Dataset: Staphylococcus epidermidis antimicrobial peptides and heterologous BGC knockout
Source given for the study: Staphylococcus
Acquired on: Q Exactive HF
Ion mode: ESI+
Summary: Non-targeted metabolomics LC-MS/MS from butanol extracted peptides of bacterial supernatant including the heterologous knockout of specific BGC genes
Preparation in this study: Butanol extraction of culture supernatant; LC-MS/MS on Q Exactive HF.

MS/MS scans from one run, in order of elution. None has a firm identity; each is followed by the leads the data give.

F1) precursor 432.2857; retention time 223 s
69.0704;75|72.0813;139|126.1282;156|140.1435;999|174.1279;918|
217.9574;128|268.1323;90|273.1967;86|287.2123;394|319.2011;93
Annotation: Ion formula probably C24H38N3O4+.
Fragment ions: 287.2123 = C18H27N2O+ loss of C6H11NO3; 273.1967 = C17H25N2O+ loss of C7H13NO3; 174.1279 = C12H16N+; 140.1435 = C9H18N+; 126.1282 = C8H16N+; 72.0813 = C4H10N+; 69.0704 = C5H9+

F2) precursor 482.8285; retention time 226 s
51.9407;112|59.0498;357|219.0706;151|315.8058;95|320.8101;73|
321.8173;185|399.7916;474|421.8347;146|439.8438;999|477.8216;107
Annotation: Likely inorganic or metal-containing ion.

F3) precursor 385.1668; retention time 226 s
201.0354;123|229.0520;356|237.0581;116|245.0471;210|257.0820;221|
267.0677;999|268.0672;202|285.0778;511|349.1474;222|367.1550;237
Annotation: Reads as iron adduct ion (FeC18H33O5+).

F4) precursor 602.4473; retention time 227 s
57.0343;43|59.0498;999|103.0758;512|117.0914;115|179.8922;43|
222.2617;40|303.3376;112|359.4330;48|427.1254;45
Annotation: C29H64NO11+; most likely C29H60O11 as [M+NH4]+. No structure assigned. Likely class: Organooxygen compounds.
Fragment ions: 117.0914 = C6H13O2+; 103.0758 = C5H11O2+; 59.0498 = C3H7O+; 57.0343 = C3H5O+
Possible structures for C29H60O11 [M+NH4]+ (probability): CC(O)COC(C)COC(C)COC(C)COC(C)COC(C)COC(C)COC(C)COC(C)COCCO (in silico): 0.13; CC(CO)OCC(C)OCC(C)OCC(C)OCC(C)OCC(C)OCC(C)OCC(C)OCC(C)OCCO (in silico): 0.09; CCOCC(O)COC(C)COC(C)COC(C)COC(C)COC(C)COC(C)COC(C)COC(C)CO: 0.04; other: 0.74

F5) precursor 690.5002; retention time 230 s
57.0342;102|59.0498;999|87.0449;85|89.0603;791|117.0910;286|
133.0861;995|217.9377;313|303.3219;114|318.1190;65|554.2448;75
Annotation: Ion formula probably C33H72NO13+.
Fragment ions: 318.1190 = C13H20NO8+; 133.0861 = C6H13O3+; 117.0910 = C6H13O2+; 89.0603 = C4H9O2+; 87.0449 = C4H7O2+; 59.0498 = C3H7O+; 57.0342 = C3H5O+

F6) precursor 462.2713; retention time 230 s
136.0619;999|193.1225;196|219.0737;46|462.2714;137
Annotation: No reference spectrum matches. Candidate ion formulas, none certain: C23H36N5O5+ 0.24. By mass alone: 136.0619 C5H6N5+. Commonly read as 136.0619 (protonated adenine), though other structures fit.

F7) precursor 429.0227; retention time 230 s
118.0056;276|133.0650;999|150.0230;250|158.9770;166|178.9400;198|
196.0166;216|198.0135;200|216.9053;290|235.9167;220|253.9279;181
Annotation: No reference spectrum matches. No formula scored well.

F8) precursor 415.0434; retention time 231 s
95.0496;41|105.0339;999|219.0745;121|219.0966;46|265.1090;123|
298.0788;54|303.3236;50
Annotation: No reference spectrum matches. Candidate ion formulas, none certain: C15H20BrN4O3S+ 0.11.

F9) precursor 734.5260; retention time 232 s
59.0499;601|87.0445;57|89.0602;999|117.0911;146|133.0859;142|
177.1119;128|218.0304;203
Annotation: Ion formula probably C35H76NO14+.
Fragment ions: 218.0304 = C7H8NO7+; 177.1119 = C8H17O4+; 133.0859 = C6H13O3+; 117.0911 = C6H13O2+; 89.0602 = C4H9O2+; 87.0445 = C4H7O2+; 59.0499 = C3H7O+

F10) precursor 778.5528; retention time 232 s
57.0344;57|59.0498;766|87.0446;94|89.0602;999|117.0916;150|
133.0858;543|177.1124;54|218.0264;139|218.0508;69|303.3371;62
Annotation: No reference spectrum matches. No formula scored well. By mass alone: 117.0916 C6H13O2+, 89.0602 C4H9O2+, 87.0446 C4H7O2+. Commonly read as 89.0602 (polyethylene glycol unit), though other structures fit.

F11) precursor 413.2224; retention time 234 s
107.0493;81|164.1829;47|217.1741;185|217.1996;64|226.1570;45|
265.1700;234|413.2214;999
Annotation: Ion formula probably C27H29N2O2+. A better scan would help confirm this.

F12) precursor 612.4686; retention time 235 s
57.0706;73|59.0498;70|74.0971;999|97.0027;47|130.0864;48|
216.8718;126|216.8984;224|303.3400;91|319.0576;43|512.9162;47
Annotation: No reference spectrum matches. Candidate ion formulas, none certain: C31H66NO10+ 0.21. By mass alone: 74.0971 C4H12N+, 59.0498 C3H7O+.

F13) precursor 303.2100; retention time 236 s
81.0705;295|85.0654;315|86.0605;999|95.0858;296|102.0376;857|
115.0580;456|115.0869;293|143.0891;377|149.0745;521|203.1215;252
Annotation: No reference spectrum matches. Candidate ion formulas, none certain: C15H31N2O2S+ 0.35. By mass alone: 115.0869 C5H11N2O+, 95.0858 C7H11+, 86.0605 C4H8NO+, 85.0654 C5H9O+, 81.0705 C6H9+.

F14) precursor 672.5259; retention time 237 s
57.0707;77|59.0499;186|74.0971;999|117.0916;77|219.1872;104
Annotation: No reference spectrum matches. No formula scored well. By mass alone: 117.0916 C6H13O2+, 74.0971 C4H12N+.

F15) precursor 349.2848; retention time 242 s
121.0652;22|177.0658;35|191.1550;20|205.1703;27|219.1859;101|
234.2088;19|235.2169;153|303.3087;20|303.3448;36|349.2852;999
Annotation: Ion formula probably C21H37N2O2+. This ion alone may not settle the call.
Fragment ions: 349.2852 = C21H37N2O2+ precursor; 235.2169 = C15H27N2+ loss of C6H10O2; 234.2088 = C15H26N2+•; 219.1859 = C14H23N2+ loss of C7H14O2; 205.1703 = C13H21N2+ loss of C8H16O2; 191.1550 = C12H19N2+ loss of C9H18O2; 121.0652 = C8H9O+

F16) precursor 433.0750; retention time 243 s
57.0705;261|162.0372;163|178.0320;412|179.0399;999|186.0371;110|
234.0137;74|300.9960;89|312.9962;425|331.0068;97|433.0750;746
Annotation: Ion formula probably C18H23Cl2N2O4S+.
Fragment ions: 433.0750 = C18H23Cl2N2O4S+ precursor; 331.0068 = C13H13Cl2N2O2S+ loss of C5H10O2; 234.0137 = C12H9ClNS+ loss of C6H14ClNO4; 186.0371 = C11H8NS+; 179.0399 = C8H13Cl2+; 178.0320 = C9H8NOS+; 162.0372 = C9H8NS+; 57.0705 = C4H9+

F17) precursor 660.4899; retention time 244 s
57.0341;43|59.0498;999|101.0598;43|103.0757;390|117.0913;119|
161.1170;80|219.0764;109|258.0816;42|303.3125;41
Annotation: C32H70NO12+; most likely C32H66O12 as [M+NH4]+. No structure assigned. Likely class: Organooxygen compounds.
Fragment ions: 161.1170 = C8H17O3+; 117.0913 = C6H13O2+; 103.0757 = C5H11O2+; 101.0598 = C5H9O2+; 59.0498 = C3H7O+; 57.0341 = C3H5O+

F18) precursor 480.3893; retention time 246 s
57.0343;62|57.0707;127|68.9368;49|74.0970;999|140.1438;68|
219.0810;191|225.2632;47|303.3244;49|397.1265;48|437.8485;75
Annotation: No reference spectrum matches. Candidate ion formulas, none certain: C25H54NO7+ 0.71. Assuming C25H54NO7+: peaks explained: 57.0707 C4H9+, 57.0343 C3H5O+.

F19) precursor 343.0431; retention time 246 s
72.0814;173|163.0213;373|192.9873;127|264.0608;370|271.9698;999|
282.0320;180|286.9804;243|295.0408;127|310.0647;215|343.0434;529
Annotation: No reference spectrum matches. Candidate ion formulas, none certain: C15H17Cl2N2OS+ 0.49. Neutral losses: CH4S to 295.0408, C4H8 to 286.9804. By mass alone: 72.0814 C4H10N+.

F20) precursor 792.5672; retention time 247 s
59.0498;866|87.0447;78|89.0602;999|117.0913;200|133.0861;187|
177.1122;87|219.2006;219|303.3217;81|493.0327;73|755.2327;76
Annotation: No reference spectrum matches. No formula scored well. By mass alone: 133.0861 C6H13O3+, 117.0913 C6H13O2+, 89.0602 C4H9O2+, 87.0447 C4H7O2+. Commonly read as 133.0861 (polyethylene glycol unit), 89.0602 (polyethylene glycol unit), though other structures fit.

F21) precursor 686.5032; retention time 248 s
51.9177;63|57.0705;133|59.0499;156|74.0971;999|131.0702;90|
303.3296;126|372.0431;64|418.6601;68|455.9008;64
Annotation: Ion formula probably C34H72NO12+. This ion alone may not settle the call.
Fragment ions: 131.0702 = C6H11O3+; 74.0971 = C4H12N+; 59.0499 = C3H7O+; 57.0705 = C4H9+

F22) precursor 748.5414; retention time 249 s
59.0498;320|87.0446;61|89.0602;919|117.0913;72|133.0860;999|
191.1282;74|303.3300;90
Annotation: Ion formula probably C36H78NO14+.
Fragment ions: 191.1282 = C9H19O4+; 133.0860 = C6H13O3+; 117.0913 = C6H13O2+; 89.0602 = C4H9O2+; 87.0446 = C4H7O2+; 59.0498 = C3H7O+

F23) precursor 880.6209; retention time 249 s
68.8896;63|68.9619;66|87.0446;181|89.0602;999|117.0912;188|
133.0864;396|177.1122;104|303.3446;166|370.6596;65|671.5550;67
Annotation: C42H90NO17+; most likely C42H86O17 as [M+NH4]+. No structure assigned.
Fragment ions: 177.1122 = C8H17O4+; 133.0864 = C6H13O3+; 117.0912 = C6H13O2+; 89.0602 = C4H9O2+; 87.0446 = C4H7O2+
Possible structures for C42H86O17 [M+NH4]+ (probability): CCCCCCCCCCOCCOCCOCCOCCOCCOCCOCCOCCOCCOCCOCCOCCOCCOCCOCCOCCO: 0.30; other: 0.70

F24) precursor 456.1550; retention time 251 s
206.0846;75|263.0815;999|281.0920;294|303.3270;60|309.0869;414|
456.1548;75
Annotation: C26H22N3O5+; most likely C26H21N3O5 as [M+H]+. No structure assigned.
Fragment ions: 456.1548 = C26H22N3O5+ precursor; 309.0869 = C17H13N2O4+ loss of C9H9NO; 281.0920 = C16H13N2O3+ loss of C10H9NO2; 263.0815 = C16H11N2O2+ loss of C10H11NO3
Possible structures for C26H21N3O5 [M+H]+ (probability): O=C(NC(Cc1ccccc1)C(=O)O)c1cc2c([nH]c3ccccc32)c(-c2ccc(CO)o2)n1 (in silico): 0.21; other: 0.79

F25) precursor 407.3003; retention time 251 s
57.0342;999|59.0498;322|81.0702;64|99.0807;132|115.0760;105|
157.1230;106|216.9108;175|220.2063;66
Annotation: [M+H]+ of C21H42O7; a weak lead is C=CCOCC(C)OCC(C)OCC(C)OCC(C)OCC(C)OCC(C)O or something close to it. Likely class: Organooxygen compounds.
Fragment ions: 157.1230 = C9H17O2+; 115.0760 = C6H11O2+; 99.0807 = C6H11O+; 81.0702 = C6H9+; 59.0498 = C3H7O+; 57.0342 = C3H5O+
Possible structures (probability): C=CCOCC(C)OCC(C)OCC(C)OCC(C)OCC(C)OCC(C)O as [M+H]+: 0.42; PPG (7), CC(O)COC(C)COC(C)COC(C)COC(C)COC(C)COC(C)CO as [M+H-H2O]+: 0.09; other: 0.49

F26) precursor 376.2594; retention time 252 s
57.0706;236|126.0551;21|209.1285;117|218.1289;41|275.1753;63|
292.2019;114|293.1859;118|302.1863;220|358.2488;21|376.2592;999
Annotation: Likely CC(C)(C)C(=O)Nc1cc(NC(=O)C(C)(C)C)cc(NC(=O)C(C)(C)C)c1 (C21H33N3O3, [M+H]+). Likely class: Benzene and substituted derivatives.
Fragment ions: 376.2592 = C21H34N3O3+ precursor; 358.2488 = C21H32N3O2+ loss of H2O; 302.1863 = C17H24N3O2+ loss of C4H10O; 293.1859 = C16H25N2O3+ loss of C5H9N; 292.2019 = C16H26N3O2+ (piece *Nc1cc(NC(=O)C(C)(C)C)cc(NC(=O)C(C)(C)C)c1); 275.1753 = C16H23N2O2+ (piece *c1cc(NC(=O)C(C)(C)C)cc(NC(=O)C(C)(C)C)c1); 218.1289 = C12H16N3O+ loss of C9H18O2; 209.1285 = C11H17N2O2+ loss of C10H17NO; 126.0551 = C6H8NO2+; 57.0706 = C4H9+ (piece *C(C)(C)C)
Possible structures for C21H33N3O3 [M+H]+ (probability): CC(C)(C)C(=O)Nc1cc(NC(=O)C(C)(C)C)cc(NC(=O)C(C)(C)C)c1: 0.75; other: 0.25

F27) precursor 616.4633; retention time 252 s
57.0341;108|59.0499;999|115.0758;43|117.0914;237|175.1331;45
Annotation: Likely PPG (10), CC(O)COC(C)COC(C)COC(C)COC(C)COC(C)COC(C)COC(C)COC(C)COC(C)CO (C30H62O11, [M+NH4]+). Likely class: Organooxygen compounds.
Fragment ions: 175.1331 = C9H19O3+; 117.0914 = C6H13O2+; 115.0758 = C6H11O2+; 59.0499 = C3H7O+; 57.0341 = C3H5O+
Possible structures for C30H62O11 [M+NH4]+ (probability): PPG (10), CC(O)COC(C)COC(C)COC(C)COC(C)COC(C)COC(C)COC(C)COC(C)COC(C)CO: 0.81; CC(O)COC(C)COC(C)COC(C)COC(C)COCC(C)OCC(C)OCC(C)OCC(C)OCC(C)O: 0.06; other: 0.13

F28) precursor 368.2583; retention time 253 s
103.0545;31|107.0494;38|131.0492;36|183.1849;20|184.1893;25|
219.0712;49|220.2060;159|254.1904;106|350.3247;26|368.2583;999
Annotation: Ion formula probably C24H34NO2+.
Fragment ions: 368.2583 = C24H34NO2+ precursor; 254.1904 = C18H24N+ loss of C6H10O2; 220.2060 = C15H26N+ loss of C9H8O2; 131.0492 = C9H7O+; 107.0494 = C7H7O+; 103.0545 = C8H7+

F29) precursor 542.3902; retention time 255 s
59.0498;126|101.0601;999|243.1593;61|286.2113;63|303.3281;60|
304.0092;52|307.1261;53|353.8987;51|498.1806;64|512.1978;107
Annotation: C26H56NO10+; most likely C26H52O10 as [M+NH4]+. No structure assigned. A better scan would help confirm this.
Fragment ions: 243.1593 = C13H23O4+; 101.0601 = C5H9O2+; 59.0498 = C3H7O+
Possible structures for C26H52O10 [M+NH4]+ (probability): CC(=O)OCC(C)OCC(C)OCC(C)OCC(C)OCC(C)OCC(C)OCC(C)OCC(C)O (in silico): 0.11; CC(=O)OCCCOCCCOCCCOCCCOCCCOCCCOCCCOCCCO: 0.06; other: 0.83

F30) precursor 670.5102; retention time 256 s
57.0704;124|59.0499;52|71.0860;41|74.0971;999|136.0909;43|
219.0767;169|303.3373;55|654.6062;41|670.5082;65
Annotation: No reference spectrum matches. No formula scored well. By mass alone: 74.0971 C4H12N+, 57.0704 C4H9+.

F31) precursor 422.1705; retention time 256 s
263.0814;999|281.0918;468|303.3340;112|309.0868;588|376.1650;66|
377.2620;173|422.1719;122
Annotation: C23H24N3O5+; most likely C23H23N3O5 as [M+H]+. No structure assigned.

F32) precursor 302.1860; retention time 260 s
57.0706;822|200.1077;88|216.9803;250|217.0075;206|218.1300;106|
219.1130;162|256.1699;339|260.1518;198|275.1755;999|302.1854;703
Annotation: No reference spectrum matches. No formula scored well. Neutral losses: HCN to 275.1755.

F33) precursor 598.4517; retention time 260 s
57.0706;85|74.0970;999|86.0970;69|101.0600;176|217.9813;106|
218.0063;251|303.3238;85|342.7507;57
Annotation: Ion formula probably C30H64NO10+. This spectrum alone may not be enough to confirm it.
Fragment ions: 101.0600 = C5H9O2+; 57.0706 = C4H9+

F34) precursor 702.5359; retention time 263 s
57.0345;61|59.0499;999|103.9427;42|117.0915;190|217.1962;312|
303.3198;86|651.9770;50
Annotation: Ion formula probably C35H76NO12+. Likely class: Organooxygen compounds.
Fragment ions: 217.1962 = C16H25+; 117.0915 = C6H13O2+; 59.0499 = C3H7O+; 57.0345 = C3H5O+
